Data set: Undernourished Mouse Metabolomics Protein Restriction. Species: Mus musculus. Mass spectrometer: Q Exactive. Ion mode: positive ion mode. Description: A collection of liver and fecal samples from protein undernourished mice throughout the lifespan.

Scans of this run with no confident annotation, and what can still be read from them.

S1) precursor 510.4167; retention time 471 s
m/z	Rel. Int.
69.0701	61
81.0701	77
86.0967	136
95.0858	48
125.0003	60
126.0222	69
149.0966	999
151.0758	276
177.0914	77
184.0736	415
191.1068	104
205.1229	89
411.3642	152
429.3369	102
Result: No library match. No confident formula. By mass alone: 86.0967 C5H12N+, 81.0701 C6H9+, 69.0701 C5H9+.

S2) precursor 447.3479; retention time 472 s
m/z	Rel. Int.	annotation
69.0700	57	C5H9+
71.0856	52	C5H11+
81.0701	72	C6H9+
93.0701	56	C7H9+
95.0858	106	C7H11+
109.1019	54	C8H13+
121.1017	50	C9H13+
123.0808	77	C8H11O+
123.1174	61	C9H15+
149.0965	999	C10H13O+
151.0758	659	C9H11O2+
177.0915	153	C11H13O2+
191.1069	239	C12H15O2+
205.1230	115	C13H17O2+
Result: Tentatively 13'-Carboxy-gamma-tocopherol, Cc1c(O)cc2c(c1C)OC(C)(CCCC(C)CCCC(C)CCCC(C)C(=O)O)CC2 or a related isomer (C28H46O4, [M+H]+). Likely class: Prenol lipids.
Structure candidates for C28H46O4 [M+H]+, most likely first: 56% 13'-Carboxy-gamma-tocopherol, Cc1c(O)cc2c(c1C)OC(C)(CCCC(C)CCCC(C)CCCC(C)C(=O)O)CC2; 7% CC1=C(C)C(=O)C(CCC(C)CCCC(C)CCCC(C)CCCC(C)C(=O)O)=CC1=O; 3% COc1cc(C)c2c(c1)CCC(C)(CCCC(C)CCCC(C)CCCC(C)C(=O)O)O2; 34% not listed

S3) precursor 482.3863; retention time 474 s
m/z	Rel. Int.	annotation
57.0703	25
60.0811	111
67.0546	24
71.0731	33
86.0967	265
95.0858	52	C7H11+
104.1073	999
123.0809	66	C8H11O+
125.0003	158
151.0758	918	C9H11O2+
184.0738	141
191.1072	69	C12H15O2+
389.3062	67	C25H41O3+
429.3356	22
Result: Tentative composition C28H52NO5+. A better scan would help confirm this.

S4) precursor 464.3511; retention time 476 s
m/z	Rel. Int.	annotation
67.0545	38
95.0858	79	C7H11+
122.0730	64
123.0806	83	C8H11O+
150.0680	209
151.0758	999	C9H11O2+
152.0838	57
191.1073	166	C12H15O2+
292.3006	63	C20H38N+
388.2967	61	C21H43NO3P+
416.3286	45	C23H47NO3P+
428.3293	130	C24H47NO3P+
446.3424	188	C24H49NO4P+
464.3551	300	C24H51NO5P+ precursor
Result: Tentative composition C24H51NO5P+. Another ion of the same compound would help confirm this.

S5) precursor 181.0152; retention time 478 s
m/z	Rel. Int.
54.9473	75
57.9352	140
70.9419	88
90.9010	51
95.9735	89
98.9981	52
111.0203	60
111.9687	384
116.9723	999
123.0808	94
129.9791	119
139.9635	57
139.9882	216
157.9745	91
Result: Reads as inorganic or metal-containing ion.

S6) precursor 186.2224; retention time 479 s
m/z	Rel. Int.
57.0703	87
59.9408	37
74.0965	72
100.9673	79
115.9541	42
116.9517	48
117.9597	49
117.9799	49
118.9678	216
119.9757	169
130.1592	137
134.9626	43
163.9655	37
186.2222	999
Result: Ion formula C12H28N+; adduct and structure open.

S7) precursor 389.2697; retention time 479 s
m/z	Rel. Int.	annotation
69.0702	145	C5H9+
81.0701	120	C6H9+
107.0857	90	C8H11+
137.0965	95	C9H13O+
149.0963	167	C10H13O+
163.1122	101	C11H15O+
165.0914	999	C10H13O2+
177.0914	90	C11H13O2+
191.1076	131	C12H15O2+
203.1073	139	C13H15O2+
205.1222	156	C13H17O2+
343.2645	89	C23H35O2+
371.2577	220	C24H35O3+
389.2689	173	C24H37O4+ precursor
Result: Ion formula C24H37O4+; adduct and structure open. A better scan would help confirm this.

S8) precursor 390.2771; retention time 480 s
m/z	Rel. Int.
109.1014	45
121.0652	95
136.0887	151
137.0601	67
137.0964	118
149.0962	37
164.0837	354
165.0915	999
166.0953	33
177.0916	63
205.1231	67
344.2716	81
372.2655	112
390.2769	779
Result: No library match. Tentative formulas, best first: C22H36N3O3+ 0.86. Top candidate: [M+H]+ of C22H35N3O3. If C22H36N3O3+: fragment formulas: 372.2655 C22H34N3O2+, 344.2716 C21H34N3O+, 205.1231 C13H17O2+, 177.0916 C11H13O2+, 165.0915 C10H13O2+, 137.0964 C9H13O+, 137.0601 C8H9O2+, 121.0652 C8H9O+, 109.1014 C8H13+. Neutral losses: H2O to 372.2655.

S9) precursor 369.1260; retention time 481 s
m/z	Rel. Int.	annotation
91.0543	90	C7H7+
95.0495	77	C6H7O+
109.1167	47
142.1372	55
152.0624	122
153.0707	102	C12H9+
233.0371	105
251.0463	90	C12H12O4P+
317.0159	53
327.0782	999	C18H16O4P+
369.1262	157	C21H22O4P+ precursor
Result: Tentatively diphenyl (4-propan-2-ylphenyl) phosphate, CC(C)c1ccc(OP(=O)(Oc2ccccc2)Oc2ccccc2)cc1 or a related isomer (C21H21O4P, [M+H]+). Likely class: Organic phosphoric acids and derivatives.
Structure candidates for C21H21O4P [M+H]+, most likely first: 30% 2-Isopropylphenyl diphenyl phosphate, CC(C)c1ccccc1OP(=O)(Oc1ccccc1)Oc1ccccc1; 19% diphenyl (4-propan-2-ylphenyl) phosphate, CC(C)c1ccc(OP(=O)(Oc2ccccc2)Oc2ccccc2)cc1; 3% diphenyl (3-propan-2-ylphenyl) phosphate, CC(C)c1cccc(OP(=O)(Oc2ccccc2)Oc2ccccc2)c1; 48% not listed

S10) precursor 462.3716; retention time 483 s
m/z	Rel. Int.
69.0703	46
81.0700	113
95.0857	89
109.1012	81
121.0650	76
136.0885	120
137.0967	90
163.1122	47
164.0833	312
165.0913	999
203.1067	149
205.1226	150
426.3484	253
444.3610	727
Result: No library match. Tentative formulas, best first: C25H53NO4P+ 0.53; C27H48N3O3+ 0.42. Top candidate: [M+H]+ of C25H52NO4P. If C25H53NO4P+: main product ions: 444.3610 C25H51NO3P+, 163.1122 C11H15O+, 137.0967 C9H13O+, 121.0650 C8H9O+, 109.1012 C8H13+, 95.0857 C7H11+, 81.0700 C6H9+, 69.0703 C5H9+. Neutral losses: H2O to 444.3610, 2 H2O to 426.3484.

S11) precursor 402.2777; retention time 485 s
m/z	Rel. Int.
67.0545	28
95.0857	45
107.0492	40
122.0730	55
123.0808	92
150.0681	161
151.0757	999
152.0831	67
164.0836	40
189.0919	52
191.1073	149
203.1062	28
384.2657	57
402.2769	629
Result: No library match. Tentative formulas, best first: C21H41NO4P+ 0.42; C23H36N3O3+ 0.25.

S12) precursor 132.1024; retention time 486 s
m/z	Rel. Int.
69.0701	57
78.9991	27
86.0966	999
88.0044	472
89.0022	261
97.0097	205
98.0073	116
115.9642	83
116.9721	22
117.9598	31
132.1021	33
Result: C6H14NO2+; most likely C6H13NO2 as [M+H]+. No structure assigned. Some main peaks are unassigned, so the spectrum may be mixed.

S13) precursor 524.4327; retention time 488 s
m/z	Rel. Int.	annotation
67.0546	59	C5H7+
69.0701	63	C5H9+
81.0701	164	C6H9+
95.0857	119	C7H11+
109.1017	86	C8H13+
123.1171	52	C9H15+
149.0966	98	C10H13O+
163.1118	80	C11H15O+
165.0915	999	C10H13O2+
177.0919	55	C11H13O2+
205.1230	136	C13H17O2+
425.3425	118	C29H45O2+
443.3527	734	C29H47O3+
461.3639	57	C29H49O4+
Result: C31H58NO5+; most likely C31H54O5 as [M+NH4]+. No structure assigned. Likely class: Prenol lipids.

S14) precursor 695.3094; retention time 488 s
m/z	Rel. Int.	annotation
429.9040	21
430.2164	55
431.2245	100
444.2308	32
445.2393	136
457.6818	22
459.2555	42
489.2303	77
503.2429	43
504.2535	132
563.2665	999	C34H35N4O4+
671.3901	21
695.3096	407	C39H43N4O8+ precursor
Result: Tentative composition C39H43N4O8+.
Structure candidates for C39H42N4O8 [M+H]+, most likely first: 25% C=Cc1c(C)c2cc3[nH]c(cc4nc(cc5nc(cc1[nH]2)C(C)=C5CCC(=O)OC1OC(CO)C(O)C1O)C(CCC(=O)O)=C4C)c(C)c3C=C; 4% C=CC1=C(C)C2=CC3=NC(=CC4=NC(=CC5=NC(=CC1=N2)C(C)=C5CC)C(C)=C4CCC(=O)O)C(CCC(=O)OC1OCC(O)C(O)C1O)=C3C (in silico); 71% not listed

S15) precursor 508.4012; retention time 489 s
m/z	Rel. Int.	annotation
67.0544	108	C5H7+
69.0701	102	C5H9+
81.0702	245	C6H9+
83.0858	95	C6H11+
95.0860	249	C7H11+
109.1016	170	C8H13+
123.1172	112	C9H15+
151.0759	277	C9H11O2+
165.0916	348	C10H13O2+
167.0707	870	C9H11O3+
189.0913	131	C12H13O2+
203.1071	89	C13H15O2+
427.3199	296	C28H43O3+
445.3314	999	C28H45O4+
Result: C30H54NO5+; most likely C30H50O5 as [M+NH4]+. No structure assigned. A better scan would help confirm this.

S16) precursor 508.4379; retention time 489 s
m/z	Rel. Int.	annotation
55.0547	108	C4H7+
67.0545	94	C5H7+
69.0701	146	C5H9+
81.0701	342	C6H9+
95.0859	230	C7H11+
109.1015	206	C8H13+
123.1172	138	C9H15+
151.0760	291	C9H11O2+
165.0915	346	C10H13O2+
167.0706	850	C9H11O3+
189.0913	113	C12H13O2+
203.1071	112	C13H15O2+
427.3216	253
445.3325	999
Result: C31H58NO4+; most likely C31H54O4 as [M+NH4]+. No structure assigned. A better scan would help confirm this.

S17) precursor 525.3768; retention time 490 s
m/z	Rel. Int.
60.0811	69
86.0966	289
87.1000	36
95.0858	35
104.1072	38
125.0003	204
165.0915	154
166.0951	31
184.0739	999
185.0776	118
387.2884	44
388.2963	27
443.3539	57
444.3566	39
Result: Ion formula C26H55NO7P+; adduct and structure open. Likely class: Glycerophospholipids. What was isolated is the M+1 isotope of that ion.

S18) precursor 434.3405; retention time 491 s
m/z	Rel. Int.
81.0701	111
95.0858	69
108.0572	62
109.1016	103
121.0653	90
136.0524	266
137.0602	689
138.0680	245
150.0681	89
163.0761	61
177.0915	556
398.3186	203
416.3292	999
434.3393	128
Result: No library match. Tentative formulas, best first: C25H44N3O3+ 0.73. Top candidate: [M+H]+ of C25H43N3O3. If C25H44N3O3+: main product ions: 416.3292 C25H42N3O2+, 398.3186 C25H40N3O+, 177.0915 C11H13O2+, 163.0761 C10H11O2+, 137.0602 C8H9O2+, 121.0653 C8H9O+, 109.1016 C8H13+, 95.0858 C7H11+, 81.0701 C6H9+. Neutral losses: H2O to 416.3292, 2 H2O to 398.3186.

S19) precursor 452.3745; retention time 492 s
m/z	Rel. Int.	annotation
69.0702	42	C5H9+
81.0701	69	C6H9+
95.0856	43	C7H11+
109.0651	68	C7H9O+
137.0602	999	C8H9O2+
163.0755	26
177.0914	81	C11H13O2+
191.1075	44	C12H15O2+
280.3002	107	C19H38N+
293.2850	26
298.3134	54	C19H40NO+
399.3268	57	C27H43O2+
417.3374	189	C27H45O3+
434.3041	47
Result: Tentative composition C27H50NO4+.

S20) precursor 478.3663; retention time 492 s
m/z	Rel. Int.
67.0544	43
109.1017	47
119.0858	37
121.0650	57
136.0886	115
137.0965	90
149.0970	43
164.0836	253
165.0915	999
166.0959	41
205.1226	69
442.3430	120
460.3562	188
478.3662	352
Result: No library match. Tentative formulas, best first: C27H48N3O4+ 0.48. Neutral losses: H2O to 460.3562, 2 H2O to 442.3430.

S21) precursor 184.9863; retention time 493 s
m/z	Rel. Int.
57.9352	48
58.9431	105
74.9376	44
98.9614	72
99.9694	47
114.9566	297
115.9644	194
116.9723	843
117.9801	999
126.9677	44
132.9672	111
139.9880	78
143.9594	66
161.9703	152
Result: Reads as inorganic or metal-containing ion.

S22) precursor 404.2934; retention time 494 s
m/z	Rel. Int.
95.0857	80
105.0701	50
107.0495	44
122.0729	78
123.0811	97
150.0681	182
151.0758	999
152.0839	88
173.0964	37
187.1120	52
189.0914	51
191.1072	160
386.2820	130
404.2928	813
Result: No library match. Tentative formulas, best first: C21H43NO4P+ 0.36; C23H38N3O3+ 0.34. Neutral losses: H2O to 386.2820. By mass alone: 105.0701 C8H9+, 95.0857 C7H11+.

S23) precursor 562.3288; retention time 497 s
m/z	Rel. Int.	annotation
60.0813	41	C3H10N+
71.0731	34
86.0966	225	C5H12N+
104.1074	999	C5H14NO+
503.2551	249	C23H45KO7P+
562.3284	227	C26H54KNO7P+ precursor
Result: A weak lead: LPC 18:0, C26H54NO7P, [M+K]+.

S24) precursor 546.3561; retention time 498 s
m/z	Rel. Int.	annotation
57.0702	106	C4H9+
58.0652	37
59.9382	35
81.0700	50	C6H9+
86.0967	263	C5H12N+
104.1072	999	C5H14NO+
123.1165	76	C9H15+
146.9820	147	C2H5NaO4P+
197.0470	40
198.7976	38
199.9107	40
487.2810	373	C23H45NaO7P+
546.3539	288	C26H54NNaO7P+ precursor
Result: C26H54NNaO7P+; most likely C26H54NO7P as [M+Na]+. No structure assigned.

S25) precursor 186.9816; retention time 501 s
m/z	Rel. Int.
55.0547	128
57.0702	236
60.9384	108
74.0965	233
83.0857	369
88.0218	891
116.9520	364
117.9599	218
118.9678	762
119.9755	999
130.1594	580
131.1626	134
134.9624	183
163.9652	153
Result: Reads as inorganic or metal-containing ion.

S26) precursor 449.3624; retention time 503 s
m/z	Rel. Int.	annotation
81.0699	39
89.0599	56
95.0856	43	C7H11+
122.0726	43
123.0809	68	C8H11O+
150.0677	61
151.0758	999	C9H11O2+
152.0801	76
177.0919	36
191.1070	144	C12H15O2+
205.1222	57	C13H17O2+
413.3394	35
430.3415	40
449.3604	192	C28H49O4+ precursor
Result: C28H49O4+; most likely C28H48O4 as [M+H]+. No structure assigned. Likely class: Prenol lipids. A better scan would help confirm this.

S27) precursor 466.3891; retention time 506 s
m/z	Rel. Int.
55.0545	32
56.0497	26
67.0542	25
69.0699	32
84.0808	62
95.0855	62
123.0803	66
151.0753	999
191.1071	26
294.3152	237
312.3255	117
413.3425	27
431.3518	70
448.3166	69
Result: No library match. Tentative formulas, best first: C28H52NO4+ 0.65. If C28H52NO4+: main product ions: 431.3518 C28H47O3+, 312.3255 C20H42NO+, 294.3152 C20H40N+, 151.0753 C9H11O2+, 123.0803 C8H11O+, 95.0855 C7H11+, 84.0808 C5H10N+.

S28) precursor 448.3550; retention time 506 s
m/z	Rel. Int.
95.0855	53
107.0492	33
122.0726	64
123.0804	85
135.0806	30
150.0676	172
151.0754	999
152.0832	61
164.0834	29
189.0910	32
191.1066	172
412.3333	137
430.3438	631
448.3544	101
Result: Tentative composition C28H47O4+. What was isolated is the M+1 isotope of that ion.

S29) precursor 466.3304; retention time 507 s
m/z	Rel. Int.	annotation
55.0545	51	C4H7+
69.0699	35
81.0699	32
84.0808	106	C5H10N+
95.0854	57	C7H11+
98.9843	31
123.0804	59	C8H11O+
151.0754	999	C9H11O2+
155.0106	40
294.3154	454	C20H40N+
312.3257	246	C20H42NO+
431.3523	51
448.3183	170	C23H47NO5P+
466.3291	361	C23H49NO6P+ precursor
Result: A weak lead: LPE O-18:1, C23H48NO6P, [M+H]+.
